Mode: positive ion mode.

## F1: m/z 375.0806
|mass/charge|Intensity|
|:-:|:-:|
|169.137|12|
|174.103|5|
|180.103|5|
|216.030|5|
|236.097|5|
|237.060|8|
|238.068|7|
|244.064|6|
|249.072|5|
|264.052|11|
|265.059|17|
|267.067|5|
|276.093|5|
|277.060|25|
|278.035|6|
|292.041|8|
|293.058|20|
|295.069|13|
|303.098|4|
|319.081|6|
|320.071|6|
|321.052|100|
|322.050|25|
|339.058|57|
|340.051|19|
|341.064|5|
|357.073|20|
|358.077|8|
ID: Precursor loses H2O to 357.073, 2 H2O to 339.058, 3 H2O to 321.052. Retention 1.2 min.

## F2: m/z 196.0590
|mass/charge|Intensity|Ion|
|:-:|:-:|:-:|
|77.038|5|C6H5+|
|80.050|39|C5H6N+|
|81.053|7||
|93.030|6||
|94.065|5|C6H8N+|
|104.053|7||
|105.055|6||
|108.044|100|C6H6NO+ loss of C3H4O3|
|109.031|5||
|109.051|8||
|110.062|8||
|120.081|4||
|121.086|4||
|126.053|8||
|136.037|36||
|148.075|11||
ID: [M+H]+ of C9H9NO4; probably N-Acetyl Mesalazine, CC(=O)Nc1ccc(O)c(C(=O)O)c1 or a near isomer. Likely class: Benzene and substituted derivatives. (p = 0.72). Retention 1.3 min.
Possible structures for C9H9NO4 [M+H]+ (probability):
- N-Acetyl Mesalazine, CC(=O)Nc1ccc(O)c(C(=O)O)c1 (0.43)
- something else (0.57)

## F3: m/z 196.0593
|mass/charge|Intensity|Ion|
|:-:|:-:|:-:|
|80.050|30|C5H6N+|
|81.054|9||
|98.061|6||
|104.048|6|C7H6N+ loss of C2H4O4|
|105.032|5|C7H5O+ benzoyl|
|108.044|100|C6H6NO+ loss of C3H4O3|
|109.046|5||
|110.061|10||
|121.031|6||
|136.040|39||
|137.025|6||
|163.020|6||
|178.052|9||
|185.078|5||
ID: [M+H]+ of C9H9NO4, probably N-Acetyl Mesalazine, CC(=O)Nc1ccc(O)c(C(=O)O)c1. Likely class: Benzene and substituted derivatives. This scan alone may not settle the call. (p = 0.82). Retention 1.8 min.
Possible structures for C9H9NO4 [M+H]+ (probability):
- N-Acetyl Mesalazine, CC(=O)Nc1ccc(O)c(C(=O)O)c1 (0.82)
- something else (0.18)

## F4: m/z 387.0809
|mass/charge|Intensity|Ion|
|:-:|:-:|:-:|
|86.099|13||
|108.043|8||
|110.071|9||
|136.039|10|C7H6NO2+|
|146.025|7||
|148.110|10||
|156.083|7||
|166.053|7||
|178.050|15|C9H8NO3+|
|187.109|8||
|188.101|9||
|195.093|7||
|196.059|10|C9H10NO4+|
|201.120|8||
|235.048|9||
|263.045|14||
|289.060|14|C17H9N2O3+ loss of CH6O5|
|291.039|26||
|294.060|7|C13H12NO7+ loss of C5H3NO|
|305.057|7||
|307.070|13|C17H11N2O4+ loss of CH4O4|
|308.077|7||
|309.047|14|C13H11NO8+•|
|333.049|39||
|334.057|19||
|351.059|100|C18H11N2O6+ loss of 2 H2O|
|352.056|26||
|369.072|72|C18H13N2O7+ loss of H2O|
ID: Ion C18H15N2O8+, likely [M+H]+ of C18H14N2O8; structure open. (p = 0.75). Retention 2.8 min.

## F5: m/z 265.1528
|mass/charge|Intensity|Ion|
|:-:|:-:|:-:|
|93.072|14||
|103.054|65|C8H7+|
|104.056|8||
|105.074|6||
|107.053|5||
|108.041|6||
|109.071|7||
|110.066|5||
|117.069|6|C9H9+|
|118.063|7||
|120.081|100|C8H10N+|
|121.082|8||
|130.067|6||
|136.042|7||
|137.093|6|C4H13N2O3+|
|138.087|5||
|142.063|5||
|143.089|6||
|152.035|9||
|153.048|5||
|158.056|5||
|162.025|6||
|184.075|7|C12H10NO+ loss of C2H11NO2|
|189.070|6||
|190.095|7||
|209.152|7|C13H21O2+ loss of CN2O|
|219.078|5||
|220.138|6||
ID: Ion C14H21N2O3+, likely [M+H]+ of C14H20N2O3; structure open. Likely class: Carboxylic acids and derivatives. (p = 0.87). Retention 2.8 min.

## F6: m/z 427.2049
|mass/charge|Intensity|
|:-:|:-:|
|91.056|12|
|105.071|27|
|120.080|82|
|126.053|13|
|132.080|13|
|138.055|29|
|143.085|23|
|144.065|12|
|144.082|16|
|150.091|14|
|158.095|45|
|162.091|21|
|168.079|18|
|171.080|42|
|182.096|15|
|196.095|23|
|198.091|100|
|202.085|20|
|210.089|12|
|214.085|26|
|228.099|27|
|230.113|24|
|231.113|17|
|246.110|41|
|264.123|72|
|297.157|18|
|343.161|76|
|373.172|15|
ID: Precursor loses 3 H2O to 373.172. By mass alone: 144.065 C6H10NO3+, 143.085 C11H11+, 138.055 C7H8NO2+, 120.080 C8H10N+. Formula candidates: C20H31N2O8+ (score 0.28, explains 92%). Retention 2.8 min.

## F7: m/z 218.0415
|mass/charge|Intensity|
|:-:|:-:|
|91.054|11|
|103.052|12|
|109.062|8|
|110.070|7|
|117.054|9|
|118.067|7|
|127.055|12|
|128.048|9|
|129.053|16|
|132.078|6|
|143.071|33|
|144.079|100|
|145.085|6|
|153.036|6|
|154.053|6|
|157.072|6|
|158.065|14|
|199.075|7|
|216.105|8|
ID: The ion is C9H9NNaO4+. This ion alone may not settle the call. Some main peaks are unassigned, so the spectrum may be mixed. Retention 2.9 min.

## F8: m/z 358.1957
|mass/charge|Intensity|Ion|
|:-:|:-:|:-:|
|84.042|11||
|116.071|41|C5H10NO2+|
|120.082|18||
|129.065|38|C5H9N2O2+|
|129.098|10||
|130.084|12||
|132.104|15||
|136.043|13||
|155.118|11|C8H15N2O+|
|178.067|33||
|182.130|43||
|183.112|59|C9H15N2O2+|
|197.126|66|C10H17N2O2+|
|198.131|17||
|200.140|29||
|201.119|14||
|215.137|100|C10H19N2O3+|
|216.142|10||
|225.121|21|C11H17N2O3+|
|229.149|12||
|305.050|14||
|321.085|11||
|322.091|11||
|323.063|49||
|339.055|10||
|339.093|41||
|341.076|33||
|341.218|15||
ID: Tentative composition C16H28N3O6+. Likely class: Carboxylic acids and derivatives. (p = 0.55). Retention 2.9 min.
Possible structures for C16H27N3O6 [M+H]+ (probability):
- Glu-Ile-Pro, CCC(C)C(NC(=O)C(N)CCC(=O)O)C(=O)N1CCCC1C(=O)O (0.10)
- Glu-Leu-Pro, CC(C)CC(NC(=O)C(N)CCC(=O)O)C(=O)N1CCCC1C(=O)O (0.07)
- something else (0.83)

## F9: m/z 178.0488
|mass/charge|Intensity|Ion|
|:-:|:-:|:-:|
|80.050|100|C5H6N+ loss of C4H2O3|
|81.055|11||
|82.058|6||
|94.065|6|C6H8N+ loss of C3O3|
|106.062|10||
|107.041|7||
|108.044|55|C6H6NO+ loss of C3H2O2|
|109.049|8||
|110.056|5||
|132.040|6||
|134.008|5||
|141.047|6||
|150.057|8||
|162.015|6||
ID: Ion C9H8NO3+, likely [M+H]+ of C9H7NO3; structure open. This scan alone may not settle the call. (p = 0.91). Retention 3.0 min.
Possible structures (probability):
- N-Acetyl Mesalazine, CC(=O)Nc1ccc(O)c(C(=O)O)c1 as [M+H-H2O]+ (0.10)
- 4-(furan-2-ylmethylidene)-2-methyl-1,3-oxazol-5-one, CC1=NC(=Cc2ccco2)C(=O)O1 as [M+H]+ (0.04)
- 4-(furan-3-ylmethylidene)-2-methyl-1,3-oxazol-5-one, CC1=NC(=Cc2ccoc2)C(=O)O1 as [M+H]+ (0.04)
- something else (0.82)

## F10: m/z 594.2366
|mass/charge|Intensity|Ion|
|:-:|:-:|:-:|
|113.062|11||
|116.074|10||
|127.039|15|C6H7O3+|
|129.102|9||
|136.042|14||
|136.076|14|C8H10NO+|
|139.048|9||
|143.071|48|C7H11O3+|
|145.049|14|C6H9O4+|
|154.050|27|C7H8NO3+|
|166.051|20||
|178.051|41||
|185.081|17|C9H13O4+|
|190.049|12|C10H8NO3+|
|196.058|93|C9H10NO4+|
|197.063|10||
|208.062|10||
|220.061|24|C11H10NO4+|
|228.122|8|C11H18NO4+|
|229.149|12||
|262.070|27|C13H12NO5+|
|280.080|35|C13H14NO6+|
|298.092|100|C13H16NO7+|
|299.095|11||
|300.109|9||
|316.103|77|C13H18NO8+|
|317.103|9||
|320.133|10|C13H22NO8+|
ID: Ion C25H40NO15+, likely [M+H]+ of C25H39NO15; structure open. Likely class: Benzene and substituted derivatives. (p = 0.80). Retention 3.0 min.

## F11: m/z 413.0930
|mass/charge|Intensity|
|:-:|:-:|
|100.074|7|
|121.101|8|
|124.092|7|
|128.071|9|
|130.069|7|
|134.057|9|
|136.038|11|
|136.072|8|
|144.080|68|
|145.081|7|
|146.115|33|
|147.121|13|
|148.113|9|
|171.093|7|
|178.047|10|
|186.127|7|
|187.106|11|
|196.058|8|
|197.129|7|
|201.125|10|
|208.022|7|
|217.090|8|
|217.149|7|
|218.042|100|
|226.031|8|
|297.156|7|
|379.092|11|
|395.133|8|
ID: By mass alone: 144.080 C10H10N+, 128.071 C6H10NO2+, 121.101 C9H13+. Retention 3.0 min.

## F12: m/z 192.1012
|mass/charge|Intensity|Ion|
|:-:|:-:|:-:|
|80.051|6||
|83.062|8||
|91.053|6|C7H7+|
|106.067|45||
|107.048|7|C7H7O+ loss of C4H7NO|
|107.072|34|C7H9N+•|
|108.079|10|C7H10N+ loss of C4H4O2|
|116.962|5||
|117.050|6||
|120.080|9|C8H10N+ loss of C3H4O2|
|122.064|9||
|130.046|6||
|131.051|6||
|132.076|6||
|134.060|100|C8H8NO+ loss of C3H6O|
|141.070|7||
|149.081|18||
|150.089|35|C9H12NO+ loss of C2H2O|
|151.089|6||
|160.101|6||
|164.069|7|C9H10NO2+ loss of C2H4|
|192.103|24|C11H14NO2+ (precursor)|
ID: Tentative composition C11H14NO2+. The call may need more than this one scan. (p = 0.75). Retention 3.0 min.

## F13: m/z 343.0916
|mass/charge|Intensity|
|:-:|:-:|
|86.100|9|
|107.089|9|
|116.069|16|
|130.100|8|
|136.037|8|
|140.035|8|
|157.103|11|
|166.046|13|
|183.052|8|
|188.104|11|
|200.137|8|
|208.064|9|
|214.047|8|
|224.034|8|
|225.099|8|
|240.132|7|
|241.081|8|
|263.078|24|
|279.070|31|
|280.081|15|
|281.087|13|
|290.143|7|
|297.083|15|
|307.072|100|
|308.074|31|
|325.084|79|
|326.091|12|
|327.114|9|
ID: Tentative composition C17H15N2O6+. Retention 3.0 min.

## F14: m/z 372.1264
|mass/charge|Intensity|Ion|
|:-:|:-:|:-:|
|120.045|25||
|132.041|37||
|134.060|28|C8H8NO+|
|146.020|36||
|148.038|69|C8H6NO2+|
|153.040|25|C7H7NO3+•|
|160.038|67|C9H6NO2+|
|164.031|58||
|166.049|24|C8H8NO3+|
|176.032|45||
|178.049|100|C9H8NO3+|
|186.055|27|C11H8NO2+|
|190.050|39|C10H8NO3+|
|194.042|48||
|202.048|31|C11H8NO3+|
|204.027|43|C10H6NO4+|
|208.058|33||
|214.050|28||
|216.064|37||
|218.043|83||
|219.048|26||
|220.056|22||
|230.044|28||
|232.057|59|C9H12O7+•|
|236.051|39||
|250.068|38||
|337.080|44||
|355.093|25||
ID: Tentative composition C16H22NO9+. (p = 0.69). Retention 3.1 min.

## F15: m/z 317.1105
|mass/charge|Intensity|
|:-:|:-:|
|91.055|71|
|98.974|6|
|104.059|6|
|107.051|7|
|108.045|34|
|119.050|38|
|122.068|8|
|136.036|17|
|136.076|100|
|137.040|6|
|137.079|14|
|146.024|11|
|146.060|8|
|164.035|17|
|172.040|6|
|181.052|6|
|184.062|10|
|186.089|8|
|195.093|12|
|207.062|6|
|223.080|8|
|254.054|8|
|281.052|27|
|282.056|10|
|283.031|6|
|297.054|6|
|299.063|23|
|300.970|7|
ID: By mass alone: 136.076 C8H10NO+, 108.045 C6H6NO+, 91.055 C7H7+. Retention 3.1 min.

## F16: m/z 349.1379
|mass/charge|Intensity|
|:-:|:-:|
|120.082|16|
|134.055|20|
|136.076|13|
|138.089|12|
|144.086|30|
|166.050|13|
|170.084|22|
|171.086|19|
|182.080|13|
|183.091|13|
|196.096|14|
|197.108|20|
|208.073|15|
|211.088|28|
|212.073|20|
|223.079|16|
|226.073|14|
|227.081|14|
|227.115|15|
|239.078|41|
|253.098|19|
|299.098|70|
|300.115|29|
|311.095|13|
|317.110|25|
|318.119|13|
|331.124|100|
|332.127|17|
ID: Tentative composition C17H21N2O6+. Retention 3.1 min.

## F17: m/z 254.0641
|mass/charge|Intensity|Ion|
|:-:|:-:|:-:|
|91.056|34||
|104.051|10||
|106.029|31|C6H4NO+|
|106.064|17|C7H8N+|
|108.044|65|C6H6NO+|
|111.073|11||
|120.045|26|C7H6NO+|
|132.050|8||
|132.077|8||
|134.023|58|C7H4NO2+|
|134.059|18|C8H8NO+|
|136.039|57|C7H6NO2+|
|146.029|10||
|148.040|50|C8H6NO2+|
|149.042|9||
|152.032|99||
|153.039|9||
|159.045|12||
|162.053|71|C9H8NO2+ loss of C2H4O4|
|166.046|9||
|176.032|21||
|190.049|63|C10H8NO3+ loss of CH2O2 + H2O|
|192.064|25|C10H10NO3+ loss of CH2O3|
|205.092|8||
|208.064|10||
|218.045|100|C11H8NO4+ loss of 2 H2O|
|220.174|8||
|236.042|12||
ID: [M+H]+ of C11H11NO6; best candidate, uncertain: 5-(3-carboxypropanoylamino)-2-hydroxybenzoic acid, O=C(O)CCC(=O)Nc1ccc(O)c(C(=O)O)c1. Likely class: Benzene and substituted derivatives. (p = 0.63). Retention 3.1 min.
Possible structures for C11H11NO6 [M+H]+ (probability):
- 5-(3-carboxypropanoylamino)-2-hydroxybenzoic acid, O=C(O)CCC(=O)Nc1ccc(O)c(C(=O)O)c1 (0.63)
- something else (0.37)

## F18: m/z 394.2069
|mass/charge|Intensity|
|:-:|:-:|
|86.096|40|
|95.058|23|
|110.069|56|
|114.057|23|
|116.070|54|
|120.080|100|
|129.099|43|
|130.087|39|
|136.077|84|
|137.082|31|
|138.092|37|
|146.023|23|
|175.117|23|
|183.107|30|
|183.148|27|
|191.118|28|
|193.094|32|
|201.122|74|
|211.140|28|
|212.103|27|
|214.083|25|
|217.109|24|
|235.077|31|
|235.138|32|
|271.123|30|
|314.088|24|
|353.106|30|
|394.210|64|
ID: By mass alone: 138.092 C8H12NO+, 130.087 C6H12NO2+, 120.080 C8H10N+, 116.070 C5H10NO2+, 86.096 C5H12N+. Retention 3.1 min.

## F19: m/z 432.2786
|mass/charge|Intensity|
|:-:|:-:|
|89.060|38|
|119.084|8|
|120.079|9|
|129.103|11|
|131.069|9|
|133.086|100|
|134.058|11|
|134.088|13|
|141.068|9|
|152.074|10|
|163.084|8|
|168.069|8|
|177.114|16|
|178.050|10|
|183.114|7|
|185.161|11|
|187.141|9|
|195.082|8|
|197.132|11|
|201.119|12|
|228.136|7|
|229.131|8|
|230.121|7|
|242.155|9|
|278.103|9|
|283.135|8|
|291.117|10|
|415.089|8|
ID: By mass alone: 129.103 C6H13N2O+, 89.060 C4H9O2+. Formula candidates: C19H38N5O6+ (score 0.09, explains 78%). Retention 3.2 min.

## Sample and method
Acquired on: maXis
Study design: Fecal sample LC-MS/MS data from patients with varying inflammatory bowel disease severity.
Sample metadata: run type: blank
Study: IBD Severity
